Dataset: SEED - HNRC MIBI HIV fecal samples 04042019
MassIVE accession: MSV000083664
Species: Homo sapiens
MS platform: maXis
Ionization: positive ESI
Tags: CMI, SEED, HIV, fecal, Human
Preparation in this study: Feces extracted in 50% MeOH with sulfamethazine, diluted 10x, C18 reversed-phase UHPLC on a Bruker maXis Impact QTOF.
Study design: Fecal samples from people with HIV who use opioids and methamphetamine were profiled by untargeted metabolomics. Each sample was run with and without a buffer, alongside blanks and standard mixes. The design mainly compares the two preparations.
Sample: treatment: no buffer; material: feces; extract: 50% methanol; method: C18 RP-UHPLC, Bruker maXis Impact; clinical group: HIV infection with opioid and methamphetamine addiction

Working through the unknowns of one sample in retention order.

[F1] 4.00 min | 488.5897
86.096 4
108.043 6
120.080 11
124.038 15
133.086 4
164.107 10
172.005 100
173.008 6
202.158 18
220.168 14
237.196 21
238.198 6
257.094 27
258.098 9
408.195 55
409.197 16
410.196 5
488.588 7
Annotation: Low-mass fragments fit 164.107 C10H14NO+, 120.080 C8H10N+.

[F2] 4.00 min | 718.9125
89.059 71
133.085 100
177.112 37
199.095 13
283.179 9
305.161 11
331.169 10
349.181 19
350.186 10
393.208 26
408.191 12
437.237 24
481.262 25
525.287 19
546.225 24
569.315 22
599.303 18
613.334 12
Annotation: Low-mass fragments fit 89.059 C4H9O2+. Often a marker: 89.059 (polyethylene glycol unit); isomers are possible.

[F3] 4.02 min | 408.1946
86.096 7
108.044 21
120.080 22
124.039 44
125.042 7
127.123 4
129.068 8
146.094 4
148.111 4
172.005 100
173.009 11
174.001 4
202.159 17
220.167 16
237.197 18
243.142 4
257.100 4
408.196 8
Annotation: Tentatively CC(C)CN(CC(O)C(N)Cc1ccccc1)S(=O)(=O)c1ccc(N)c(O)c1 or a related isomer (C20H29N3O4S, [M+H]+). Likely class: Benzene and substituted derivatives.
Chance of each structure for C20H29N3O4S [M+H]+: CC(C)CN(CC(O)C(N)Cc1ccccc1)S(=O)(=O)c1ccc(N)c(O)c1: 0.36; CC(C)CN(CC(O)C(N)Cc1ccccc1)S(=O)(=O)c1ccc(O)c(N)c1: 0.11; CC(C)CN(CC(O)C(N)Cc1ccccc1)S(=O)(=O)c1ccc(NO)cc1: 0.04; something else: 0.49
Peak assignments: m/z 86.096 C5H12N+; m/z 108.044 C6H6NO+; m/z 120.080 C8H10N+; m/z 124.039 C6H6NO2+; m/z 127.123 C7H15N2+; m/z 129.068 C10H9+; m/z 172.005 C6H6NO3S+; m/z 202.159 C14H20N+; m/z 220.167 C14H22NO+; m/z 237.197 C14H25N2O+; m/z 408.196 C20H30N3O4S+ (precursor)

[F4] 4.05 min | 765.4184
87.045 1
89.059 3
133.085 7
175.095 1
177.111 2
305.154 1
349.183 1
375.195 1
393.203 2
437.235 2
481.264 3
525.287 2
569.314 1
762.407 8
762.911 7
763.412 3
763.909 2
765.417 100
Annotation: Low-mass fragments fit 89.059 C4H9O2+, 87.045 C4H7O2+. Often a marker: 89.059 (polyethylene glycol unit); isomers are possible.

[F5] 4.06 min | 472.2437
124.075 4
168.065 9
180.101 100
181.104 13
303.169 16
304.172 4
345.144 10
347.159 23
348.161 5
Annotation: Candidate ion formulas, none certain: C25H34N3O6+ (score 0.12, explains 93%).

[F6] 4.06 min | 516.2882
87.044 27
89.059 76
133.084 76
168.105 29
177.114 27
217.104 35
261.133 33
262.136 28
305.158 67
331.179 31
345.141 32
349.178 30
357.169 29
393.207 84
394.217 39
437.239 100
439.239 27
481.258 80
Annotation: Low-mass fragments fit 89.059 C4H9O2+, 87.044 C4H7O2+. Often a marker: 89.059 (polyethylene glycol unit); isomers are possible.

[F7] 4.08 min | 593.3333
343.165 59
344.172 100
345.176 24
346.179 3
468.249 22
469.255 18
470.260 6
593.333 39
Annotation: Likely formula C33H44N4O6 ([M+H]+, ion C33H45N4O6+). Likely class: Tetrapyrroles and derivatives.
Chance of each structure for C33H44N4O6 [M+H]+: CCC1=C(C)C(Cc2[nH]c(C=C3N=C(CC4NC(=O)C(C)C4CC)C(C)=C3CCC(=O)O)c(CCC(=O)O)c2C)NC1=O (in silico): 0.16; something else: 0.84
Peak assignments: m/z 344.172 C22H22N3O+; m/z 469.255 C28H37O6+; m/z 593.333 C33H45N4O6+ (precursor)

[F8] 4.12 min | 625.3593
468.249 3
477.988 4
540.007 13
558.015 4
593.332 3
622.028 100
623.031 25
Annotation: Ion formula C34H49N4O7+; adduct and structure open. A better scan would help confirm this. Some main peaks are unassigned, so the spectrum may be mixed.

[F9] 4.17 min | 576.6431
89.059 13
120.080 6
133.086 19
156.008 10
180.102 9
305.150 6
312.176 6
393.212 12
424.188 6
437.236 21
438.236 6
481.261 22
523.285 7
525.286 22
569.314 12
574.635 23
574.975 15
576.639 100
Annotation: Low-mass fragments fit 120.080 C8H10N+, 89.059 C4H9O2+. Often a marker: 120.080 (phenylalanine immonium), 89.059 (polyethylene glycol unit); isomers are possible.

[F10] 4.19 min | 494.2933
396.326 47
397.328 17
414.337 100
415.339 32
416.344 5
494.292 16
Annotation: Likely formula C27H43NO5S ([M+H]+, ion C27H44NO5S+).
Peak assignments: m/z 396.326 C27H42NO+; m/z 414.337 C27H44NO2+; m/z 494.292 C27H44NO5S+ (precursor)

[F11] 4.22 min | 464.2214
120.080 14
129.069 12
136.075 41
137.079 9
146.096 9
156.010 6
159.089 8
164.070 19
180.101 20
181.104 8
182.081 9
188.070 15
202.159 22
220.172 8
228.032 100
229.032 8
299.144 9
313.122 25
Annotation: Likely formula C23H33N3O5S ([M+H]+, ion C23H34N3O5S+). Likely class: Benzene and substituted derivatives.
Peak assignments: m/z 120.080 C8H10N+; m/z 129.069 C10H9+; m/z 136.075 C8H10NO+; m/z 146.096 C10H12N+; m/z 156.010 C6H6NO2S+; m/z 164.070 C9H10NO2+; m/z 180.101 C10H14NO2+; m/z 182.081 C9H12NO3+; m/z 188.070 C11H10NO2+; m/z 202.159 C14H20N+; m/z 220.172 C11H26NOS+; m/z 228.032 C9H10NO4S+; m/z 229.032 C13H9O2S+; m/z 299.144 C19H23OS+; m/z 313.122 C14H21N2O4S+

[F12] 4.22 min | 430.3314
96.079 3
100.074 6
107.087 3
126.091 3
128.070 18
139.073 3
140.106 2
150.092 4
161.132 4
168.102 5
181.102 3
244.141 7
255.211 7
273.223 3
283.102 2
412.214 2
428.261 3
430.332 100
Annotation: Best ion formula, uncertain: C27H44NO3+.
Peak assignments: m/z 96.079 C6H10N+; m/z 126.091 C7H12NO+; m/z 128.070 C6H10NO2+; m/z 140.106 C8H14NO+; m/z 161.132 C12H17+; m/z 168.102 C9H14NO2+; m/z 255.211 C19H27+; m/z 430.332 C27H44NO3+ (precursor)

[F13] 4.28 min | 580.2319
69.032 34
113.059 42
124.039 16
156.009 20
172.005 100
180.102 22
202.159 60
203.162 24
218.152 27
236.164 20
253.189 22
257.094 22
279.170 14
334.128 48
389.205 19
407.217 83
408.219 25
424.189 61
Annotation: Best ion formula, uncertain: C27H38N3O9S+.
Peak assignments: m/z 69.032 C4H5O+; m/z 113.059 C6H9O2+; m/z 124.039 C6H6NO2+; m/z 172.005 C6H6NO3S+; m/z 180.102 C10H14NO2+; m/z 202.159 C14H20N+; m/z 218.152 C14H20NO+; m/z 236.164 C14H22NO2+; m/z 253.189 C14H25N2O2+

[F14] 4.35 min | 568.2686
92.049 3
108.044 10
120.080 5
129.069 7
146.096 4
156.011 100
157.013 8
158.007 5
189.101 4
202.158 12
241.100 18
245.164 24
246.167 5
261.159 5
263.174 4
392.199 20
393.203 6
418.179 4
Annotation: Likely formula C27H41N3O8S ([M+H]+, ion C27H42N3O8S+). Likely class: Benzene and substituted derivatives.
Peak assignments: m/z 108.044 C6H6NO+; m/z 120.080 C8H10N+; m/z 129.069 C10H9+; m/z 146.096 C10H12N+; m/z 156.011 C6H6NO2S+; m/z 158.007 C5H4NO5+; m/z 189.101 C11H13N2O+; m/z 202.158 C14H20N+; m/z 245.164 C15H21N2O+; m/z 261.159 C15H21N2O2+

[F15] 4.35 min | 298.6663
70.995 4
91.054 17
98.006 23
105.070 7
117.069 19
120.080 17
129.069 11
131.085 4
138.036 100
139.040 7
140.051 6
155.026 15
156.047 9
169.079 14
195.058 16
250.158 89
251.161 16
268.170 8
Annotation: Low-mass fragments fit 91.054 C7H7+. Often a marker: 91.054 (benzyl or tropylium); isomers are possible.
